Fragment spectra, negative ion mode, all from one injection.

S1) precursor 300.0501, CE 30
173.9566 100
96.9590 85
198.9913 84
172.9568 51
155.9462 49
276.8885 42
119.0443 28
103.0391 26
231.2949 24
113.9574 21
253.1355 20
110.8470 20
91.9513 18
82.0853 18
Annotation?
Likely inorganic or metal-containing ion. (p = 0.80). Elutes at 4.3 min.

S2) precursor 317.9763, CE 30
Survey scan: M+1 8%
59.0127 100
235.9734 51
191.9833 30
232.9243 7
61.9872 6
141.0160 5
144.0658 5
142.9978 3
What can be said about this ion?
No formula scored well. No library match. Elutes at 7.3 min.

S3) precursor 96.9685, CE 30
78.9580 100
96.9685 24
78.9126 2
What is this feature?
Likely inorganic or metal-containing ion. (p = 0.80). Elutes at 11.6 min.

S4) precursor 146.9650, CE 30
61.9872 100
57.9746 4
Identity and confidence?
Likely inorganic or metal-containing ion. (p = 0.65). Elutes at 6.8 min.

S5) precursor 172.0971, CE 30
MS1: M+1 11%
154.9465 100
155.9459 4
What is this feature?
Tentative composition C8H14NO3-. A better scan would help confirm this. Some main peaks are unassigned, so the spectrum may be mixed. Elutes at 2.3 min.

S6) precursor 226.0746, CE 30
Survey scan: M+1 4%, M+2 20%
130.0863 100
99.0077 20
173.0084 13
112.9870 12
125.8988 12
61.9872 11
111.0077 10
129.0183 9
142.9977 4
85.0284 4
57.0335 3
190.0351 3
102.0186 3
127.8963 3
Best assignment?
Candidate ion formulas, none certain: C7H16NO5S- (score 0.60, explains 69%). If C7H16NO5S-: peaks explained: 130.0863 C6H12NO2-, 129.0183 C5H5O4-, 112.9870 C4HO4-, 111.0077 C5H3O3-, 99.0077 C4H3O3-, 85.0284 C4H5O2-. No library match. Elutes at 8.4 min.

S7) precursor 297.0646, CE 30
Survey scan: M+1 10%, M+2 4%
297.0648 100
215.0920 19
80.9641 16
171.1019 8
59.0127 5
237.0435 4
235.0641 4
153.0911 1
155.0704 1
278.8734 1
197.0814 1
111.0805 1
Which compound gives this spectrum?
Candidate ion formulas, none certain: C10H17O8S- (score 0.72, explains 77%). Top candidate: [M-H]- of C10H18O8S. If C10H17O8S-: fragment formulas: 215.0920 C10H15O5-, 197.0814 C10H13O4-, 171.1019 C9H15O3-, 155.0704 C8H11O3-, 153.0911 C9H13O2-, 80.9641 HO3S-, 59.0127 C2H3O2-. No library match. Elutes at 11.0 min.

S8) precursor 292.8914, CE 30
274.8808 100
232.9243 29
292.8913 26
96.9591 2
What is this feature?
Tentative composition C5H3Cl2O8S-. (p = 0.71). Elutes at 11.0 min.
Peaks:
292.8913 C5H3Cl2O8S- (precursor)
274.8808 C5HCl2O7S- (H2O lost)
232.9243 C4H3Cl2O7- (COS lost)

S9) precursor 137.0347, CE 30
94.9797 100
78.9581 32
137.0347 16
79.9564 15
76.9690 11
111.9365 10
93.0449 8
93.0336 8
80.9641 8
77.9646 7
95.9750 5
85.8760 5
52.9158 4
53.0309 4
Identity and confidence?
Likely inorganic or metal-containing ion. (p = 0.80) The spectrum may be mixed. Elutes at 11.3 min.

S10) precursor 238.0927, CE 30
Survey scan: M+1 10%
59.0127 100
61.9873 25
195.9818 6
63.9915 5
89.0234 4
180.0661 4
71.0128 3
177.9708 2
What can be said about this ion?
Composition C8H16NO7-; not identified further. A better scan would help confirm this. (p = 0.97). Elutes at 9.4 min.
Peaks:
89.0234 C3H5O3-
59.0127 C2H3O2-

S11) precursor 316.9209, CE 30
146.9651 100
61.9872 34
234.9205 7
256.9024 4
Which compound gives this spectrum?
Likely inorganic or metal-containing ion. (p = 0.65). Elutes at 1.6 min.

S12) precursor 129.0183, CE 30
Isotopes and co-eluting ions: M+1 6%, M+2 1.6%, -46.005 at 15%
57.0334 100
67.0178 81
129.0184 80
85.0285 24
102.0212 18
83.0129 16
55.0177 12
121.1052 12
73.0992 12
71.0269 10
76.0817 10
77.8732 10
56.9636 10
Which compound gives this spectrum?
Mass differences fit CO2 to 85.0285, CH2O2 to 83.0129, C2H2O3 to 55.0177. No formula scored well. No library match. Elutes at 5.0 min.

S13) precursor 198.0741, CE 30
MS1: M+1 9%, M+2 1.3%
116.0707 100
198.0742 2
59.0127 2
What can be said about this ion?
Tentative composition C7H13NNaO4-. Another ion of the same compound would help confirm this. (p = 0.90). Elutes at 9.2 min.
Peaks:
198.0742 C7H13NNaO4- (precursor)
116.0707 C5H10NO2- (C2H3NaO2 lost)

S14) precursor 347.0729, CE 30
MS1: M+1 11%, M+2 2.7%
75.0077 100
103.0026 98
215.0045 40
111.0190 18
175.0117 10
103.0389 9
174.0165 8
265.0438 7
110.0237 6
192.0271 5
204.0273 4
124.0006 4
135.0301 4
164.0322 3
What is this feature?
No formula scored well. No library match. Elutes at 3.0 min.

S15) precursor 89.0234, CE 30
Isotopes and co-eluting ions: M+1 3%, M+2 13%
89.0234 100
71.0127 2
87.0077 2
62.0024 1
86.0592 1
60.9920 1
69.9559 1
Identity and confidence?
Mass differences fit H2O to 71.0127, C2H4 to 60.9920. No formula scored well. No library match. Elutes at 5.9 min.

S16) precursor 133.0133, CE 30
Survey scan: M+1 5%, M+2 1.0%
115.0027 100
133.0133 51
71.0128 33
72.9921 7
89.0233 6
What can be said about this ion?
Likely Malic acid, O=C(O)CC(O)C(=O)O or a close isomer (C4H6O5, [M-H]-). (p = 0.82). Elutes at 10.8 min.
Chance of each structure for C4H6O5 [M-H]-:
Malic acid, O=C(O)CC(O)C(=O)O, p=0.36
2,3-dihydroxy-4-oxobutanoic acid, O=CC(O)C(O)C(=O)O, p=0.09
2,4,4-trihydroxybut-3-enoic acid, O=C(O)C(O)C=C(O)O, p=0.08
3,4,4-trihydroxybut-2-enoic acid, O=C(O)C=C(O)C(O)O, p=0.04
none of these, p=0.43
Peaks:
133.0133 C4H5O5- (precursor)
115.0027 C4H3O4- (H2O lost)
89.0233 C3H5O3- (CO2 lost)
72.9921 C2HO3- (C2H4O2 lost)
71.0128 C3H3O2- (CH2O3 lost)

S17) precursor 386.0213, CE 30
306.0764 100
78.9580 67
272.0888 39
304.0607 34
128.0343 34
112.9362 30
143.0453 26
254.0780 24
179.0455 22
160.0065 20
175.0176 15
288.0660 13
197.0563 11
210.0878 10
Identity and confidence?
No formula scored well. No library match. The spectrum may be mixed. Elutes at 11.2 min.

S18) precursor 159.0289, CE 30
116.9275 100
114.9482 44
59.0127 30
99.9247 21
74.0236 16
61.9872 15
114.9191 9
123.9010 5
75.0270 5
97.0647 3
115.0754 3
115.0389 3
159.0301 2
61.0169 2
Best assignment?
Composition C6H7O5-; not identified further. Some main peaks are unassigned, so the spectrum may be mixed. The spectrum may be mixed. Elutes at 3.3 min.

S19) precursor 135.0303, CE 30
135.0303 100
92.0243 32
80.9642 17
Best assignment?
Tentative composition C4H7O5-. Another ion of the same compound would help confirm this. The spectrum may be mixed. Elutes at 7.3 min.

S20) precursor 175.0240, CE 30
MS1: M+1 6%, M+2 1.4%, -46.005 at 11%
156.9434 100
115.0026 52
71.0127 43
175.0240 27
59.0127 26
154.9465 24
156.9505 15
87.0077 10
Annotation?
Composition C6H7O6-; not identified further. Elutes at 10.3 min.

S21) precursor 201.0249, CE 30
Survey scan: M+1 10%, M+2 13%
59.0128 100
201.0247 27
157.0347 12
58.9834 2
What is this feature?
Mass differences fit CO2 to 157.0347. No formula scored well. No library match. Elutes at 7.3 min.

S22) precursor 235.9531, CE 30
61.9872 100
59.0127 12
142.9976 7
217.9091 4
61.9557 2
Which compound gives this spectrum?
No formula scored well. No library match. The spectrum may be mixed. Elutes at 6.8 min.

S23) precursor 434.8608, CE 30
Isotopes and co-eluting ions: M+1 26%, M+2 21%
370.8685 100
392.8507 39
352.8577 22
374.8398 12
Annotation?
Likely inorganic or metal-containing ion. (p = 0.80). Elutes at 4.6 min.

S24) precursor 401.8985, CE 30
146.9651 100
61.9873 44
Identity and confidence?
Reads as salt cluster ion (N5O15Na4-). (p = 0.97). Elutes at 1.6 min.

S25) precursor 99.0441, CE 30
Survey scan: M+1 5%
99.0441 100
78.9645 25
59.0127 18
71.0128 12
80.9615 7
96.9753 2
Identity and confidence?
Tentative composition C5H7O2-. Elutes at 10.3 min.

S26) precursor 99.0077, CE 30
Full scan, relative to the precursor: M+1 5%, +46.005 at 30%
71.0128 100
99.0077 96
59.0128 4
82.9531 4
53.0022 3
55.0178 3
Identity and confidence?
Mass differences fit CO to 71.0128. No formula scored well. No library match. Elutes at 5.8 min.

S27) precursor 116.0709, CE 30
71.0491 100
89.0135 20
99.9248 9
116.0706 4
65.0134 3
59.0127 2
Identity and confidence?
Likely formula C5H11NO2 ([M-H]-, ion C5H10NO2-). (p = 0.83) The spectrum may be mixed. Elutes at 2.6 min.
Peaks:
116.0706 C5H10NO2- (precursor)
71.0491 C4H7O- (CH3NO lost)

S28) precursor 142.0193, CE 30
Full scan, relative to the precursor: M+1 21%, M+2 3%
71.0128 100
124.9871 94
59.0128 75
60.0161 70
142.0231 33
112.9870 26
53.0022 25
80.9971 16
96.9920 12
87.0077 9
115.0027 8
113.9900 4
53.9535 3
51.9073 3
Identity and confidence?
No formula scored well. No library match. Elutes at 7.8 min.

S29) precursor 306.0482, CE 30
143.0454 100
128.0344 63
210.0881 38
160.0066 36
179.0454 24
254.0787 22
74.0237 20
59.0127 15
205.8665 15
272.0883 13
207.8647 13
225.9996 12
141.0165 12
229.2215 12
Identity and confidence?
No formula scored well. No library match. The spectrum may be mixed. Elutes at 9.9 min.

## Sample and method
Organism: Mus musculus
MS platform: Thermo Q Exactive HF-X Orbitrap
Extract: acetonitrile/methanol/water 4/4/2
Treatment: fasting 18 h
Genotype: hepatic Pptc7 knockout
Method: HILIC negative mode
Material: Liver
Study: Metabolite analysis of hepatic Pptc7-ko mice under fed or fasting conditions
